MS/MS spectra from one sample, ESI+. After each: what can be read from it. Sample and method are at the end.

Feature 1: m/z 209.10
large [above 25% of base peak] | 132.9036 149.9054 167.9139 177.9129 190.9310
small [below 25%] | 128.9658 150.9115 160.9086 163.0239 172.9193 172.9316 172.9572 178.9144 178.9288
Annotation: Likely inorganic or metal-containing ion. Estimated probability 0.80. Retention 0.9 min.

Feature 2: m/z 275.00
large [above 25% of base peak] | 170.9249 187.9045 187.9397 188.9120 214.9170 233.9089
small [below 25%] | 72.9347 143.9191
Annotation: Likely inorganic or metal-containing ion. This scan alone may not settle the call. Estimated probability 0.78. Retention 0.9 min.

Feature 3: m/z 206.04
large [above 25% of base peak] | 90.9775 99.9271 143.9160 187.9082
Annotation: Likely inorganic or metal-containing ion. Estimated probability 0.80. Retention 0.9 min.

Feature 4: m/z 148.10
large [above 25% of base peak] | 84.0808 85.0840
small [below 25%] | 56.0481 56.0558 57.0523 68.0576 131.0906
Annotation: Likely inorganic or metal-containing ion. This scan alone may not settle the call. Estimated probability 0.78. Retention 0.9 min.

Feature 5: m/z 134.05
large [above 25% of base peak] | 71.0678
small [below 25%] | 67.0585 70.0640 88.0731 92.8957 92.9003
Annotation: Likely inorganic or metal-containing ion. This scan alone may not settle the call. Estimated probability 0.78. Retention 0.9 min.

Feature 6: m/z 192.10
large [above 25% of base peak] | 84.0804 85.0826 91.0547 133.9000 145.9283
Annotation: Likely inorganic or metal-containing ion. This scan alone may not settle the call. Estimated probability 0.78. Retention 0.9 min.

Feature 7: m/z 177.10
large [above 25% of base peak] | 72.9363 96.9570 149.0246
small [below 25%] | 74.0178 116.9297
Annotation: Likely inorganic or metal-containing ion. This scan alone may not settle the call. Estimated probability 0.78. Retention 0.9 min.

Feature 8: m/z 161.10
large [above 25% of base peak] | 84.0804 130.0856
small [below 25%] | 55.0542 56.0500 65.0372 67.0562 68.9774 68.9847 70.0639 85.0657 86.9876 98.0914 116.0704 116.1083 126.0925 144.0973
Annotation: Likely inorganic or metal-containing ion. This scan alone may not settle the call. Estimated probability 0.78. Retention 0.9 min.

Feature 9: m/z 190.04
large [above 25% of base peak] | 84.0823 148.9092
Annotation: Likely inorganic or metal-containing ion. This scan alone may not settle the call. Estimated probability 0.78. Retention 0.9 min.

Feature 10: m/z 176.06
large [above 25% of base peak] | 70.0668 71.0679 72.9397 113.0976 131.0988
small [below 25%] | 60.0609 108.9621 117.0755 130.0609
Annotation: Likely inorganic or metal-containing ion. This scan alone may not settle the call. Estimated probability 0.78. Retention 0.9 min.

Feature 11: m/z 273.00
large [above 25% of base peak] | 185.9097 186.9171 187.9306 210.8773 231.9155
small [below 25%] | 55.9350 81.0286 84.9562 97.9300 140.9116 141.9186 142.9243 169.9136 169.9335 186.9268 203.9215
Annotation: Likely inorganic or metal-containing ion. Estimated probability 0.80. Retention 0.9 min.

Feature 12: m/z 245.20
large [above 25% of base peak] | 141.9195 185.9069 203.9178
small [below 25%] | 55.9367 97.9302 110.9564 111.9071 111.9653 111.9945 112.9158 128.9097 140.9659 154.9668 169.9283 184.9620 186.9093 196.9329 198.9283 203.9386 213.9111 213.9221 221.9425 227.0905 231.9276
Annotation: Likely inorganic or metal-containing ion. Estimated probability 0.80. Retention 0.9 min.

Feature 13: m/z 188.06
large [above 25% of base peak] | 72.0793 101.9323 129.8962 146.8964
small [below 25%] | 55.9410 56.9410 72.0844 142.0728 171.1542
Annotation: Likely inorganic or metal-containing ion. This scan alone may not settle the call. Estimated probability 0.78. Retention 0.9 min.

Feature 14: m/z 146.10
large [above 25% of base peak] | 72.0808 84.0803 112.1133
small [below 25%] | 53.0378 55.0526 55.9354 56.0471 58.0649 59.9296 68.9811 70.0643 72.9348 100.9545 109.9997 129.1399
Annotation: Likely inorganic or metal-containing ion. This scan alone may not settle the call. Estimated probability 0.78. Retention 0.9 min.

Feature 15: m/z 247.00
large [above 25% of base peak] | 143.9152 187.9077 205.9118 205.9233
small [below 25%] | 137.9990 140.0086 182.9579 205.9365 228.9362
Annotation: Likely inorganic or metal-containing ion. This scan alone may not settle the call. Estimated probability 0.78. Retention 0.9 min.

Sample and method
Organism or sample type: Mus musculus
Instrument: ABI Sciex 5600 TripleTOF
Study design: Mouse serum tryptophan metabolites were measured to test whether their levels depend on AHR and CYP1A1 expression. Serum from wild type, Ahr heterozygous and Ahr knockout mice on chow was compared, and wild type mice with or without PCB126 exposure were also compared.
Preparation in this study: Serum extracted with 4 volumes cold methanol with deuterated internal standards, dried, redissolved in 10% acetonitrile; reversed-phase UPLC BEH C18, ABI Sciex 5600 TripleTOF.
Treatment: none (chow diet)
Genotype: Ahr knockout (Ahr-/-)
Material: serum
Sample: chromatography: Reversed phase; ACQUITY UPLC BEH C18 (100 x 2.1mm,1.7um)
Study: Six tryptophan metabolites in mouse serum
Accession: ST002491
